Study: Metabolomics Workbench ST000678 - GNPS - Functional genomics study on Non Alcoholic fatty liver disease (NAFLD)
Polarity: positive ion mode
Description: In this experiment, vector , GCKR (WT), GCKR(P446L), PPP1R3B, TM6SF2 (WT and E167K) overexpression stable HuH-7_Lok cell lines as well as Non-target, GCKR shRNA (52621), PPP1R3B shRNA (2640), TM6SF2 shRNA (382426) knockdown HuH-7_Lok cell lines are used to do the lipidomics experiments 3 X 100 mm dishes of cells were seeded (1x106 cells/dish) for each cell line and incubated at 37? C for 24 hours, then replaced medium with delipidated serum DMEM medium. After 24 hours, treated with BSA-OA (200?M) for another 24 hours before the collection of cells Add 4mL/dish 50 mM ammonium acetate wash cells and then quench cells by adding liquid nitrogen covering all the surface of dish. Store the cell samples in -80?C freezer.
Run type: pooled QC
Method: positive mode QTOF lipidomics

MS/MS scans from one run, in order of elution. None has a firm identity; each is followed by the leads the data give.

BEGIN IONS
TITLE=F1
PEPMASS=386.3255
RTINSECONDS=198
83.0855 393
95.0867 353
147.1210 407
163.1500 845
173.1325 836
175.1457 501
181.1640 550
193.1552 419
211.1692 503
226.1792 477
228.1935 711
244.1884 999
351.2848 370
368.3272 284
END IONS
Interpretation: Ion formula C22H44NO4+; adduct and structure open. This scan alone may not settle the call.

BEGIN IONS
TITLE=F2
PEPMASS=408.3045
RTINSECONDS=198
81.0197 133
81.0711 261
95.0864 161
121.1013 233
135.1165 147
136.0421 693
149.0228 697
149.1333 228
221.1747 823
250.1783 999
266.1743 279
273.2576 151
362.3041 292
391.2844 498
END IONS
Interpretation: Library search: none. No formula scored well. Fragments with one fitting formula: 149.1333 C11H17+, 135.1165 C10H15+, 121.1013 C9H13+.

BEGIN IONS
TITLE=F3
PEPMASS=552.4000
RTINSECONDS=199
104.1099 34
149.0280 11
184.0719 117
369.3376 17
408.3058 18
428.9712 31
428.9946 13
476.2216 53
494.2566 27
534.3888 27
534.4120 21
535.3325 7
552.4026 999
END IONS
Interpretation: Ion formula probably C28H59NO7P+. This scan alone may not settle the call.

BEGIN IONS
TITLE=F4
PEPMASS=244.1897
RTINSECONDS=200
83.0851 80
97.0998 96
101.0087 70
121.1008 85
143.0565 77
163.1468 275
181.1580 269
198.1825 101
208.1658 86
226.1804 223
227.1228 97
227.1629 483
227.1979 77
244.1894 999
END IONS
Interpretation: Ion formula C13H26NO3+; adduct and structure open. This ion alone may not settle the call.

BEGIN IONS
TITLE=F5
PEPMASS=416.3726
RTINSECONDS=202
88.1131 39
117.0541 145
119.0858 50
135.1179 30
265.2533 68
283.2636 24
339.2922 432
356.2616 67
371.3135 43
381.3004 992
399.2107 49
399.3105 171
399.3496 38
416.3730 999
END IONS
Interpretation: Ion formula C24H50NO4+; adduct and structure open. This scan alone may not settle the call.

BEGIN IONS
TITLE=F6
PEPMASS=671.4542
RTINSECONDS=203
301.1425 124
393.2968 999 C22H42NaO4+
671.4531 264 C38H64NaO8+ (precursor)
END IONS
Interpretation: Ion formula probably C38H64NaO8+.

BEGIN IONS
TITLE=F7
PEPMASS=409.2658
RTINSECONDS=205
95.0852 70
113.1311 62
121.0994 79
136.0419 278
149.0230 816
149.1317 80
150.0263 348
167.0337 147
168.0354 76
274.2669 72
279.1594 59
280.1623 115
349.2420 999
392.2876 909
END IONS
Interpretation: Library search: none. No formula scored well. Fragments with one fitting formula: 149.1317 C11H17+, 95.0852 C7H11+.

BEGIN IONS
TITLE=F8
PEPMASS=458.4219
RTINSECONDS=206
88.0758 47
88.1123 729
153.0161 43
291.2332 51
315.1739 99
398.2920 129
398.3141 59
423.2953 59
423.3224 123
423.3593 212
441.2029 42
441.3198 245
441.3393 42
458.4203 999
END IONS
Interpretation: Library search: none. No formula scored well. Fragments with one fitting formula: 88.1123 C5H14N+, 88.0758 C4H10NO+.
